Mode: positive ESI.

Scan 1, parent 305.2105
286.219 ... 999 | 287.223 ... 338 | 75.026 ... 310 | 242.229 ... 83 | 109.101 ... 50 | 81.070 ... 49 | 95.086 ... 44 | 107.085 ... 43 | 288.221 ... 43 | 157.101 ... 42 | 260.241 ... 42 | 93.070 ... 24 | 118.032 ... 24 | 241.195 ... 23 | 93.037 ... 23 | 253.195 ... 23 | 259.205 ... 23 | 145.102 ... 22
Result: Ion formula probably C19H29O3+. This ion alone may not settle the call. Much of the strong signal is not assigned to this ion. Elutes at 10.7 min.

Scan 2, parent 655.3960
321.182 ... 999 C20H26NaO2+ | 339.192 ... 132 C20H28NaO3+ | 322.184 ... 120 | 301.214 ... 30 | 253.195 ... 14 | 299.200 ... 14 | 255.210 ... 12
Result: Ion formula probably C40H56NaO6+. (p = 0.75). Elutes at 10.7 min.

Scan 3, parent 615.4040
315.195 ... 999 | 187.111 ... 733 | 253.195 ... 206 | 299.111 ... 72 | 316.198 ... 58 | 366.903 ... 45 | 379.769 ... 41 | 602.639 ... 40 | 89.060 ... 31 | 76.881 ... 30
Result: Candidate ion formulas, none certain: C32H59N2O7S+ 0.21. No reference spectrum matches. Elutes at 10.7 min.

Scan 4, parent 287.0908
287.091 ... 999 C16H15O5+ (precursor) | 272.067 ... 142 C15H12O5+• | 75.026 ... 27 | 213.128 ... 22 | 85.065 ... 21 C5H9O+ | 75.044 ... 21 C3H7O2+ | 81.070 ... 21 C6H9+ | 227.143 ... 21 | 95.085 ... 20 | 269.189 ... 20 | 269.226 ... 17 | 133.101 ... 16 | 241.195 ... 15 | 57.033 ... 15 C3H5O+ | 109.101 ... 15 | 185.132 ... 13 | 230.211 ... 13 | 161.132 ... 13
Result: Ion formula probably C16H15O5+. (p = 0.57). Elutes at 10.8 min.
Candidates for C16H14O5 [M+H]+, with the chance of each: Heminigerone, COc1cc(OC)c2c(O)c3c(=O)cc(C)oc3cc2c1 (6%); 3-hydroxy-8,10-dimethoxy-1-methylbenzo[c]chromen-6-one, COc1cc(OC)c2c(c1)c(=O)oc1cc(O)cc(C)c12 (5%); Lichexanthone, COc1cc(C)c2c(=O)c3c(O)cc(OC)cc3oc2c1 (4%); Flavasperone, COc1cc(OC)c2c(c1)cc(O)c1c(=O)cc(C)oc12 (3%); something else (82%)

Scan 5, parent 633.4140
317.211 ... 999 C20H29O3+ | 271.204 ... 116 C19H27O+ | 318.215 ... 113 | 253.196 ... 77 C19H25+ | 299.200 ... 60 C20H27O2+ | 215.143 ... 18 | 457.504 ... 16 | 97.081 ... 14 | 289.926 ... 13 | 142.051 ... 12 | 116.021 ... 12 | 75.026 ... 11
Result: Ion formula probably C40H57O6+. (p = 0.57). Elutes at 10.8 min.

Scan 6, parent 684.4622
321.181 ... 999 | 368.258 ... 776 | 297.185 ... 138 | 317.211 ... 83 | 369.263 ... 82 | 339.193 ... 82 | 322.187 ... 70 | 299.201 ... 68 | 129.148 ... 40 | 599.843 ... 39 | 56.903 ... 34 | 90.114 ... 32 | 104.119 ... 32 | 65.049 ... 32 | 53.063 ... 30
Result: Candidate ion formulas, none certain: C37H67NO8P+ 0.18. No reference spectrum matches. Elutes at 10.8 min.

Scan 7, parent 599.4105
253.195 ... 999 C19H25+ | 211.148 ... 310 C16H19+ | 299.201 ... 200 C20H27O2+ | 254.200 ... 90 | 159.117 ... 76 C12H15+ | 378.818 ... 63 | 155.086 ... 59 C12H11+ | 197.132 ... 58 C15H17+ | 307.782 ... 54 | 125.882 ... 47 | 74.006 ... 40 | 94.116 ... 38
Result: Ion formula probably C40H55O4+. (p = 0.51). Elutes at 10.8 min.

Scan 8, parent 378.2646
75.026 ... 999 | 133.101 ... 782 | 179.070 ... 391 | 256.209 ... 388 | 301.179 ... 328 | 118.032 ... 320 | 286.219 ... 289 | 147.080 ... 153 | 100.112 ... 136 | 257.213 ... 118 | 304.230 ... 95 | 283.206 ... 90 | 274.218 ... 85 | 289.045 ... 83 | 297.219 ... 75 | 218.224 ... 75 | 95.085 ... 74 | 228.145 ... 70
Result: Ion formula probably C22H36NO4+. Elutes at 10.9 min.

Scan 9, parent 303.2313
303.231 ... 999 C20H31O2+ (precursor) | 286.220 ... 300 | 163.111 ... 204 C11H15O+ | 161.132 ... 147 C12H17+ | 285.220 ... 146 C20H29O+ | 107.086 ... 106 C8H11+ | 273.221 ... 104 C19H29O+ | 189.127 ... 99 C13H17O+ | 255.211 ... 85 C19H27+ | 109.101 ... 83 C8H13+ | 173.132 ... 71 C13H17+ | 153.091 ... 70 C9H13O2+ | 119.085 ... 61 C9H11+ | 131.085 ... 60 C10H11+ | 93.070 ... 60 C7H9+ | 147.117 ... 59 C11H15+ | 133.101 ... 58 C10H13+ | 229.158 ... 58 C16H21O+
Result: Composition C20H31O2+; not identified further. (p = 1.00). Elutes at 10.9 min.

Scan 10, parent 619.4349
303.231 ... 999 C20H31O2+ | 317.210 ... 227 C20H29O3+ | 304.234 ... 186 | 57.966 ... 52 | 175.095 ... 52 C8H15O4+ | 254.224 ... 52 | 399.392 ... 52 | 85.979 ... 49 | 155.099 ... 46 | 91.109 ... 42 | 50.071 ... 37
Result: Ion formula probably C40H59O5+. (p = 0.81). Elutes at 10.9 min.

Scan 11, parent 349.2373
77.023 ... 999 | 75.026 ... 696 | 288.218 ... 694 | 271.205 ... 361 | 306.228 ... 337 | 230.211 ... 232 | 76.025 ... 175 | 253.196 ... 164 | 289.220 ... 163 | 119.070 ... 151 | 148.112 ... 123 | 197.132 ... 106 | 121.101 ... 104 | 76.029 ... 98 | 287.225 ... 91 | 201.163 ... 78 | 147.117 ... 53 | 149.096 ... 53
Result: Composition C21H33O4+; not identified further. This ion alone may not settle the call. Much of the strong signal is not assigned to this ion. Elutes at 10.9 min.

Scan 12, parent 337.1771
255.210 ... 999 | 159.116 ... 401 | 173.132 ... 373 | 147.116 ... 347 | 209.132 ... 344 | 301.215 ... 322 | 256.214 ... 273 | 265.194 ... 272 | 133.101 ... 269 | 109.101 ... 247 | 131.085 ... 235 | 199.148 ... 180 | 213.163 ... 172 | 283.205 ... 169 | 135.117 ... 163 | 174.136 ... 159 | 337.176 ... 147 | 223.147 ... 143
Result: Small ions: 173.132 C13H17+, 159.116 C12H15+, 147.116 C11H15+, 135.117 C10H15+, 133.101 C10H13+, 131.085 C10H11+, 109.101 C8H13+. No formula scored well. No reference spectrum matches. Elutes at 11.0 min.

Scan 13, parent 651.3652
337.177 ... 999 C20H26NaO3+ | 315.195 ... 871 C20H27O3+ | 301.216 ... 648 C20H29O2+ | 255.210 ... 456 C19H27+ | 187.112 ... 245 C13H15O+ | 316.199 ... 219 | 302.220 ... 143 | 283.205 ... 110 C20H27O+ | 317.209 ... 107 | 256.214 ... 98 | 147.116 ... 92 C11H15+ | 271.205 ... 90 C19H27O+ | 338.179 ... 90 | 299.198 ... 40 C18H28NaO2+ | 303.230 ... 38 | 159.117 ... 38 | 135.116 ... 34 | 265.194 ... 33
Result: Ion formula probably C40H52NaO6+. (p = 0.64). Elutes at 11.0 min.

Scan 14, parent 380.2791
339.193 ... 999 | 285.221 ... 825 C20H29O+ | 267.211 ... 670 C20H27+ | 241.195 ... 296 | 239.180 ... 257 | 95.085 ... 218 C7H11+ | 121.101 ... 200 C9H13+ | 161.133 ... 135 C12H17+ | 81.070 ... 133 C6H9+ | 211.148 ... 127 | 187.149 ... 120 | 147.117 ... 104 C11H15+ | 75.026 ... 104 | 173.132 ... 102 C13H17+ | 145.102 ... 87 C11H13+ | 243.211 ... 85 C18H27+ | 340.195 ... 85 | 119.085 ... 84 C9H11+
Result: Ion C22H38NO4+, likely [M+NH4]+ of C22H34O4; structure open. (p = 0.96). Elutes at 11.0 min.

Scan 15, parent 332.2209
315.195 ... 999 C20H27O3+ | 187.112 ... 849 C13H15O+ | 316.198 ... 155 | 269.190 ... 132 C19H25O+ | 149.060 ... 92 C9H9O2+ | 188.115 ... 83 | 287.200 ... 55 C19H27O2+ | 147.081 ... 48 C10H11O+ | 227.143 ... 47 C16H19O+ | 253.195 ... 42 C19H25+ | 165.091 ... 32 | 227.179 ... 28 | 199.113 ... 24 | 149.097 ... 19 | 107.086 ... 13 | 251.179 ... 13 | 273.149 ... 12 | 271.206 ... 12
Result: [M+NH4]+ of C20H26O3; best candidate, uncertain: CC(C)c1ccc2c(c1)C(=O)CC1C(C)(C(=O)O)CCCC21C. (p = 0.58). Elutes at 11.1 min.
Candidates for C20H26O3 [M+NH4]+, with the chance of each: CC(C)c1ccc2c(c1)C(=O)CC1C(C)(C(=O)O)CCCC21C (58%); CC(C)c1ccc2c(c1)C(=O)CC1C(C)(OC=O)CCCC21C (8%); CC(C)c1cc2c(cc1O)C1(C)CCCC3(C)C(=O)OC(C2)C31 (6%); CC(C)c1ccc2c(c1)CC(=O)C1C(C)(C(=O)O)CCCC21C (5%); CC(C)c1ccc2c(c1)C(=O)CC1(C)C(C(=O)O)CCCC21C (5%); something else (18%)

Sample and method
Organisms in the study include: Aspergillaceae sp., Meruliaceae sp.
Instrument: Q Exactive Plus
Preparation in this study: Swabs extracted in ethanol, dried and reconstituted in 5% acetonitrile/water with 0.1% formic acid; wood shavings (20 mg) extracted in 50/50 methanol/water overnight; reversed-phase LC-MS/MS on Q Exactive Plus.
Study design: Thirty wood species were naturally inoculated, wetted and held at high humidity to study microbial growth. Ethanol swab extracts of the microbial growth (SE) and methanol/water extracts of unwetted wood shavings (WS) were analysed by LC-MS/MS to relate wood chemistry to microbial growth.
Sample metadata: method: reverse phase LC-MS/MS, Q Exactive Plus; material: surface swab of wetted wood coupon (microbial growth); extract: ethanol swab extract
Title: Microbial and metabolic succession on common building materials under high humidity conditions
